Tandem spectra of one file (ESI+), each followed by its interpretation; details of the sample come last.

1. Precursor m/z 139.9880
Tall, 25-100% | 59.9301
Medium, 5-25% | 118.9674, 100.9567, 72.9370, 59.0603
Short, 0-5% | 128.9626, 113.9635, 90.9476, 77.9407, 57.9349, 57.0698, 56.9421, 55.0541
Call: Reads as inorganic or metal-containing ion. RT = 654 s

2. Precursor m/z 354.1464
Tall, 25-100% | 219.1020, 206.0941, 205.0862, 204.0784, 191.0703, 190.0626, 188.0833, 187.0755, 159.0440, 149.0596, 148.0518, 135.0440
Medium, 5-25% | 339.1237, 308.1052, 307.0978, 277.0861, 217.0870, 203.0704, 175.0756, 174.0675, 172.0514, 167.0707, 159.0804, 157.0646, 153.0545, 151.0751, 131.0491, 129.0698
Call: Likely calcium adduct ion: CaC15H26N2O5+. RT = 657 s

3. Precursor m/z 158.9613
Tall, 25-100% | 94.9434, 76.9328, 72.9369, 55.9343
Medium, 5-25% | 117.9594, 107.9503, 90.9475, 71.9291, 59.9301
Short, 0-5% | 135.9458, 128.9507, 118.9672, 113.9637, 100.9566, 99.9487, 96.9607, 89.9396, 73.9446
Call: Reads as inorganic or metal-containing ion. RT = 649 s

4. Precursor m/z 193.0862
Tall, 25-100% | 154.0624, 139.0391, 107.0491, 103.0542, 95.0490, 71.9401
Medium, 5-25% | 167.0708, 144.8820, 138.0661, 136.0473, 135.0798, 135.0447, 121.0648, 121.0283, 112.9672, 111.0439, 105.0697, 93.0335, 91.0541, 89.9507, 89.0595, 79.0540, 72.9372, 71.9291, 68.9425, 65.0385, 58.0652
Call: C11H13O3+; most likely C11H12O3 as [M+H]+. No structure assigned. RT = 651 s.
Structure candidates for C11H12O3 [M+H]+, most likely first: 2,6-dimethoxy-4-prop-2-ynylphenol, C#CCc1cc(OC)c(O)c(OC)c1, p=8%; 1,3-dimethoxy-2-prop-2-ynoxybenzene, C#CCOc1c(OC)cccc1OC, p=4%; something else, p=88%
Fragment ions: 65.0385 = C5H5+; 79.0540 = C6H7+; 91.0541 = C7H7+; 93.0335 = C6H5O+; 95.0490 = C6H7O+ (loss of C5H6O2); 103.0542 = C8H7+ (loss of C3H6O3); 105.0697 = C8H9+ (loss of C3H4O3); 107.0491 = C7H7O+ (loss of C4H6O2); 111.0439 = C6H7O2+ (loss of C5H6O); 121.0283 = C7H5O2+ (loss of C4H8O); 121.0648 = C8H9O+ (loss of C3H4O2); 135.0447 = C8H7O2+ (loss of C3H6O); 135.0798 = C9H11O+ (loss of C2H2O2); 139.0391 = C7H7O3+ (loss of C4H6); 154.0624 = C8H10O3+•; 167.0708 = C9H11O3+ (loss of C2H2)

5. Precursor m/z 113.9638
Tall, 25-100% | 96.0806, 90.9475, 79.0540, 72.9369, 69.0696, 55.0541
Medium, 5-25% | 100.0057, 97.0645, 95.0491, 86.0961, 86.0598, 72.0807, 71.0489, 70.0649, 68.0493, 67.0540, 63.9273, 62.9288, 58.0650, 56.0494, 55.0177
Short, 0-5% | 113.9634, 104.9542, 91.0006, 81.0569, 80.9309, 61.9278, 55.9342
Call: No confident match or formula. RT = 656 s

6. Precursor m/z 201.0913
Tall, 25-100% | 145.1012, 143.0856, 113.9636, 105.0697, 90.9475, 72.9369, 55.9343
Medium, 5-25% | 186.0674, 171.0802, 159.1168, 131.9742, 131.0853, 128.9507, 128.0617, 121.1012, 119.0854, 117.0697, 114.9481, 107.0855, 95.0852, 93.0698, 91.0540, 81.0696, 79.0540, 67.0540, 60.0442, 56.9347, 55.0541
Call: Best ion formula, uncertain: C13H13O2+. RT = 652 s.
Fragment ions: 55.0541 = C4H7+; 67.0540 = C5H7+; 79.0540 = C6H7+; 81.0696 = C6H9+; 91.0540 = C7H7+; 93.0698 = C7H9+; 105.0697 = C8H9+ (loss of C5H4O2); 117.0697 = C9H9+ (loss of C4H4O2); 119.0854 = C9H11+ (loss of C4H2O2); 128.0617 = C10H8+•; 131.0853 = C10H11+ (loss of C3H2O2); 143.0856 = C11H11+ (loss of C2H2O2); 145.1012 = C11H13+ (loss of C2O2); 171.0802 = C12H11O+ (loss of CH2O); 186.0674 = C12H10O2+•

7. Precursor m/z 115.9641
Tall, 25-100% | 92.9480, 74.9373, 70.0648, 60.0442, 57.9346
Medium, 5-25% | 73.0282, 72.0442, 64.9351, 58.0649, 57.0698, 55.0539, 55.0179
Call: Likely nickel adduct ion: NiC2H4NO+. RT = 647 s

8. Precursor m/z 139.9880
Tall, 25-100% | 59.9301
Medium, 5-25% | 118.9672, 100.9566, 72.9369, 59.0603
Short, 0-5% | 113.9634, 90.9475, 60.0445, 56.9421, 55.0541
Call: Reads as inorganic or metal-containing ion. RT = 657 s

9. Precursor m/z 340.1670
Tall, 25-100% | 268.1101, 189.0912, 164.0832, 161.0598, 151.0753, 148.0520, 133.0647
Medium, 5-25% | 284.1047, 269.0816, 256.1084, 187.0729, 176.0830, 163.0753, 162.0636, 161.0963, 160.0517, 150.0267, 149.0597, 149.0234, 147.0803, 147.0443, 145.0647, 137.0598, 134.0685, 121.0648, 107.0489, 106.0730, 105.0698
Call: Precursor loses C4H8 to 284.1047. Fragments with one fitting formula: 151.0753 C9H11O2+, 137.0598 C8H9O2+, 121.0648 C8H9O+, 107.0489 C7H7O+, 105.0698 C8H9+. Formula candidates: C17H27NO4P+ (score 0.09, explains 93%). RT = 656 s

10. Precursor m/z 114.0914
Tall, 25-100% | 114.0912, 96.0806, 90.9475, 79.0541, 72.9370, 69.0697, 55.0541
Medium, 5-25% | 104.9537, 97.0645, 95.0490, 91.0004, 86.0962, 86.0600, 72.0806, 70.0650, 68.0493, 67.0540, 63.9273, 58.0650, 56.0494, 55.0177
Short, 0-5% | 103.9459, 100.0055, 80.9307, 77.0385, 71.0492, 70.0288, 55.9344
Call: C6H12NO+; most likely C6H11NO as [M+H]+. No structure assigned. RT = 655 s.
Structure candidates, most likely first: Caprolactam, OC1=NCCCCC1 as [M+H]+, p=12%; Aminocaproic acid, NCCCCCC(=O)O as [M+H-H2O]+, p=4%; Leucine, CC(C)CC(N)C(=O)O as [M+H-H2O]+, p=4%; 3-iminohexan-2-one, CCCC(=N)C(C)=O as [M+H]+, p=3%; something else, p=77%
Fragment ions: 55.0177 = C3H3O+ (loss of C3H9N); 55.0541 = C4H7+ (loss of C2H5NO); 56.0494 = C3H6N+ (loss of C3H6O); 58.0650 = C3H8N+ (loss of C3H4O); 67.0540 = C5H7+ (loss of CH5NO); 68.0493 = C4H6N+ (loss of C2H6O); 69.0697 = C5H9+ (loss of CH3NO); 70.0650 = C4H8N+ (loss of C2H4O); 71.0492 = C4H7O+ (loss of C2H5N); 72.0806 = C4H10N+ (loss of C2H2O); 79.0541 = C6H7+ (loss of H2O + NH3); 86.0600 = C4H8NO+ (loss of C2H4); 86.0962 = C5H12N+ (loss of CO); 96.0806 = C6H10N+ (loss of H2O); 97.0645 = C6H9O+ (loss of NH3); 114.0912 = C6H12NO+ (precursor)

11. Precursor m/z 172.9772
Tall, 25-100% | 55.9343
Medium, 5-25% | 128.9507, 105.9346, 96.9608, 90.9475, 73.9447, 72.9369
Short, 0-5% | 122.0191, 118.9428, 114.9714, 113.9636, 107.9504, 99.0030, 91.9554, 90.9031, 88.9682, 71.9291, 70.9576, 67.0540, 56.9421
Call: Reads as inorganic or metal-containing ion. RT = 653 s

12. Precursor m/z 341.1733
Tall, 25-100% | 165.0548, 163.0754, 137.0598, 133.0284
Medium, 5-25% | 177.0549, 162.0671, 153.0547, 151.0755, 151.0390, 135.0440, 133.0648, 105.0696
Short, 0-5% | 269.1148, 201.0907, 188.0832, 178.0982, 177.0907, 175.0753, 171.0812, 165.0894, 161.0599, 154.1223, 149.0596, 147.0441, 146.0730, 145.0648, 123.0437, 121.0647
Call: Fragments with one fitting formula: 153.0547 C8H9O3+, 151.0755 C9H11O2+, 137.0598 C8H9O2+, 105.0696 C8H9+. Formula candidates: C14H30O7P+ (score 0.11, explains 95%). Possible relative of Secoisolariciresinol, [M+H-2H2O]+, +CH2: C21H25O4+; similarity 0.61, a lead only. RT = 656 s

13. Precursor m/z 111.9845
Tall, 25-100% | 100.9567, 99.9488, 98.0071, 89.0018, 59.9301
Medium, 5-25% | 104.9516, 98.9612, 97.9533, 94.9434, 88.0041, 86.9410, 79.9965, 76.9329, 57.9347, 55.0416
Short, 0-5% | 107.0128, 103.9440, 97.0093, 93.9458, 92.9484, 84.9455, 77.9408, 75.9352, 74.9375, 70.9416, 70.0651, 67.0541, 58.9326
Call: Reads as inorganic or metal-containing ion. RT = 650 s

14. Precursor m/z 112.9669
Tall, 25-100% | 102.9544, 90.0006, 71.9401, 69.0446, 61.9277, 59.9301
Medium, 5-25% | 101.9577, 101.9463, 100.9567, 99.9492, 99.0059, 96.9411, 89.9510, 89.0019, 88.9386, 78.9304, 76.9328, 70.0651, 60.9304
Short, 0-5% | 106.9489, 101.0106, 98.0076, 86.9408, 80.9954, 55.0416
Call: Reads as inorganic or metal-containing ion. RT = 655 s

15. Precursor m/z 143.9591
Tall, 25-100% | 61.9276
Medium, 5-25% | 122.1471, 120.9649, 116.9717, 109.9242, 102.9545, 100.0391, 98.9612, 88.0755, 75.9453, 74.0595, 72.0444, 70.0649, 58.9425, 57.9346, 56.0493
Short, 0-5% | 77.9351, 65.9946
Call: Reads as inorganic or metal-containing ion. RT = 648 s

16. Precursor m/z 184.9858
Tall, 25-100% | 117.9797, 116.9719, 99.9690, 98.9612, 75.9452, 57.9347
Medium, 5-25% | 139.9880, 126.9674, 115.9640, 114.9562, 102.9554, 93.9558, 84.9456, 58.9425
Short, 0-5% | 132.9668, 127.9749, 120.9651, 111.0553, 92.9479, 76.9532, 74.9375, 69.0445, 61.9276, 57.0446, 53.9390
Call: Reads as inorganic or metal-containing ion. RT = 657 s

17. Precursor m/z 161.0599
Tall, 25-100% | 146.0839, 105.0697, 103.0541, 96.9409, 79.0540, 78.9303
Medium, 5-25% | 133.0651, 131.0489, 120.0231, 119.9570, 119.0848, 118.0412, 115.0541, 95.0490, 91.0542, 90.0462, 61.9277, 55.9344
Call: Composition C10H9O2+; not identified further. Some main peaks are unassigned, so the spectrum may be mixed. RT = 658 s

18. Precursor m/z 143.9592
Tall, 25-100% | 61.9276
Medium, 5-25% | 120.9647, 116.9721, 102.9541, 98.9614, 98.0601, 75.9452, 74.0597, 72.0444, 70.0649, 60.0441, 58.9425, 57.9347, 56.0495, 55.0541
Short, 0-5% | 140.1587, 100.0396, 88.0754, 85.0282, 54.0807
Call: Reads as inorganic or metal-containing ion. RT = 657 s

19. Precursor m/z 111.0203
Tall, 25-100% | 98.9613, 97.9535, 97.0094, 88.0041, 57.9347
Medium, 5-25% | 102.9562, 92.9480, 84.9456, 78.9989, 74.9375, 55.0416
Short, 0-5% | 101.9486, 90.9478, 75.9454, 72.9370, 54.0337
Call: Reads as inorganic or metal-containing ion. RT = 654 s

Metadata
Sample origin: Piper
MS platform: Orbitrap ID-X
Preparation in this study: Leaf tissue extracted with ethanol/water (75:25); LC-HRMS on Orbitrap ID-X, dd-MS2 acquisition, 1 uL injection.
Material: leaf
Extract: ethanol/water 75:25
Method: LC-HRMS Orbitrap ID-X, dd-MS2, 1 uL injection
Dataset: Piper Plants LC-HRMS Screening
